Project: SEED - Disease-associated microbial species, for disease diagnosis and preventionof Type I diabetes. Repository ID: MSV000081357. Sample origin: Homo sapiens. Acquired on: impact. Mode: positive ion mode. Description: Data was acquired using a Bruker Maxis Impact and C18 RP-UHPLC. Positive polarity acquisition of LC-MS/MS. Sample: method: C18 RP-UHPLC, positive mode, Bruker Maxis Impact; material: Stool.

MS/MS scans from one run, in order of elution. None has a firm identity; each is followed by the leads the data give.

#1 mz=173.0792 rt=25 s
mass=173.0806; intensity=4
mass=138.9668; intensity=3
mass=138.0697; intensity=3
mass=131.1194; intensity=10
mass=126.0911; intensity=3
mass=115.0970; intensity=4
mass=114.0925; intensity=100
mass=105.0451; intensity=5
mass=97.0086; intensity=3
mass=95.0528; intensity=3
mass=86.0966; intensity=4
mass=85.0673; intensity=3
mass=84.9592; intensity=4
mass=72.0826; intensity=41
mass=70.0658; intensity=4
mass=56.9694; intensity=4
Tentative composition C6H14NaO4+. This ion alone may not settle the call. Much of the strong signal is not assigned to this ion.

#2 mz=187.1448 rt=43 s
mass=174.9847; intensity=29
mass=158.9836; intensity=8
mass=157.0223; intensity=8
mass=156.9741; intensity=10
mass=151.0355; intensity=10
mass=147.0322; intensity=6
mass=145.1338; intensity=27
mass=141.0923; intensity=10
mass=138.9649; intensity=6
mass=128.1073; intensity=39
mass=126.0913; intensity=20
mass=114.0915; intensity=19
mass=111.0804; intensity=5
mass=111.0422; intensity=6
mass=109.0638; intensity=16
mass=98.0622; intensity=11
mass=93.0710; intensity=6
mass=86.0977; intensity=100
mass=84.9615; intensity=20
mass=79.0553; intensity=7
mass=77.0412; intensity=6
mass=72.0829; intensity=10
C9H19N2O2+; most likely C9H18N2O2 as [M+H]+. No structure assigned. Likely class: Carboxylic acids and derivatives.
Candidates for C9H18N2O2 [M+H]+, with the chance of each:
N-(5-acetamidopentyl)acetamide, CC(=O)NCCCCCNC(C)=O: 0.10
something else: 0.90
Assigned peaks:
145.1338 C7H17N2O+ loss of C2H2O
141.0923 C8H13O2+ loss of CH6N2
128.1073 C7H14NO+ loss of C2H5NO
126.0913 C7H12NO+ loss of C2H7NO
114.0915 C6H12NO+ loss of C3H7NO
111.0804 C7H11O+ loss of C2H8N2O
109.0638 C7H9O+ loss of C2H10N2O
98.0622 C5H8NO+ loss of C4H11NO
93.0710 C7H9+ loss of C2H10N2O2
86.0977 C5H12N+
79.0553 C6H7+
72.0829 C4H10N+

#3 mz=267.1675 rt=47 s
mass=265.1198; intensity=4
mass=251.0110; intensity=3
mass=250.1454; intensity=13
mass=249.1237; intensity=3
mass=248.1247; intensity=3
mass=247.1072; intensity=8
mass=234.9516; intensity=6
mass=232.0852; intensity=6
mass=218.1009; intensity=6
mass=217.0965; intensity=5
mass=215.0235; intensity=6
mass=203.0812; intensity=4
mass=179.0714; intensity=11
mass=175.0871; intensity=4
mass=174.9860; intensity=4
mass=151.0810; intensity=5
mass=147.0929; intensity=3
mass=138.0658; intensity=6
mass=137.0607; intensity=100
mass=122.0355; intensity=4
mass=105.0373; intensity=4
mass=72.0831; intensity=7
C12H24N2NaO3+; most likely C12H24N2O3 as [M+Na]+. No structure assigned. This ion alone may not settle the call.
Assigned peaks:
250.1454 C12H21NNaO3+ loss of NH3
137.0607 C8H9O2+

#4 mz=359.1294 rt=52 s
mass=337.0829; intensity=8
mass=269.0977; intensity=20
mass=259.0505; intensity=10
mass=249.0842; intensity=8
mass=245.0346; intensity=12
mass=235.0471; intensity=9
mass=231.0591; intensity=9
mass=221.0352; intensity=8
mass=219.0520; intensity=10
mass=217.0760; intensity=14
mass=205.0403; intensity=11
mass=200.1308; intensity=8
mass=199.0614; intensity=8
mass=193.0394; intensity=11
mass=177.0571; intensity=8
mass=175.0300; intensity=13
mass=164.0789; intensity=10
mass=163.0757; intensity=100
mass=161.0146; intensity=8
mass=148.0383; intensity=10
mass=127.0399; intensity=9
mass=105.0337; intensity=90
Not annotated.

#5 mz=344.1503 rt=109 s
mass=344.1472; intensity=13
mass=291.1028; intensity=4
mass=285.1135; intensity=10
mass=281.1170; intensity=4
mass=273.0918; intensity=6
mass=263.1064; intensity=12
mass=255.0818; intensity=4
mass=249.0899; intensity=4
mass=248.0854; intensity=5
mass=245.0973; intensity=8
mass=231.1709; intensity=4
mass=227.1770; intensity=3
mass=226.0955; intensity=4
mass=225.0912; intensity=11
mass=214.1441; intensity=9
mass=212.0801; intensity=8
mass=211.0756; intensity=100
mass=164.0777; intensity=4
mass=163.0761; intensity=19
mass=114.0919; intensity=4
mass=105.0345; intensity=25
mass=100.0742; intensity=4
Likely calcium adduct ion: CaC13H26N3O5+.

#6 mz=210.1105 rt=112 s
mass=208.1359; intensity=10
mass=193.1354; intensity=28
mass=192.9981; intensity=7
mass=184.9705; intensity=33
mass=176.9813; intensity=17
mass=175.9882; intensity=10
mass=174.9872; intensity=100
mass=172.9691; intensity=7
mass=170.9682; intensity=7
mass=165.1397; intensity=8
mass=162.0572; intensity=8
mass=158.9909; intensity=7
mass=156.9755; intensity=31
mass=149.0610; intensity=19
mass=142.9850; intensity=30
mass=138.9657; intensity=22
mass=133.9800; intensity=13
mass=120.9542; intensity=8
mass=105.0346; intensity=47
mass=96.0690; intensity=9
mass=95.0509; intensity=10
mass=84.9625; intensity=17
Likely inorganic or metal-containing ion.

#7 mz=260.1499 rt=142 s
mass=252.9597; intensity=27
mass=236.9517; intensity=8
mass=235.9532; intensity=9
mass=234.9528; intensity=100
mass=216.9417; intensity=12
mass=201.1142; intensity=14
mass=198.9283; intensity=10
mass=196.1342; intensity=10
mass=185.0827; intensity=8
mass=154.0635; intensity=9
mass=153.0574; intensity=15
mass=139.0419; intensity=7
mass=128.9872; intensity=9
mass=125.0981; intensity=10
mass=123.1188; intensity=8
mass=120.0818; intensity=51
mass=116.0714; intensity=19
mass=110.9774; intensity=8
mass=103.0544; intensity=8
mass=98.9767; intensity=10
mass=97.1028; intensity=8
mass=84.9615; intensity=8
Tentative composition C12H22NO5+. This spectrum alone may not be enough to confirm it. Much of the strong signal is not assigned to this ion.

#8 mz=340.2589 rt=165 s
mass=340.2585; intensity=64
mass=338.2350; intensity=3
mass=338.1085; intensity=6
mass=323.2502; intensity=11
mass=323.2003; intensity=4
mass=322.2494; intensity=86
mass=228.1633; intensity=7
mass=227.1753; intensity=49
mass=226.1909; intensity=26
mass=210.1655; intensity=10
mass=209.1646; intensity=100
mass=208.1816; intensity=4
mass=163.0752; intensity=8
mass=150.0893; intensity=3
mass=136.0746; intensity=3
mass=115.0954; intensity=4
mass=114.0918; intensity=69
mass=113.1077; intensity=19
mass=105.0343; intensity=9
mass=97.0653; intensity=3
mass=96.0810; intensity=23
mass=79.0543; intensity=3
Likely O=C1CCCCCNC(=O)CCCCCNC(=O)CCCCCN1 (C18H33N3O3, [M+H]+). Likely class: Lactams.
Candidates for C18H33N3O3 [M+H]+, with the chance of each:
O=C1CCCCCNC(=O)CCCCCNC(=O)CCCCCN1: 0.73
something else: 0.27
Assigned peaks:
340.2585 C18H34N3O3+ precursor
322.2494 C18H32N3O2+ loss of H2O
227.1753 C12H23N2O2+
226.1909 C12H24N3O+
209.1646 C12H21N2O+
163.0752 C10H11O2+
114.0918 C6H12NO+
113.1077 C6H13N2+
105.0343 C7H5O+
96.0810 C6H10N+
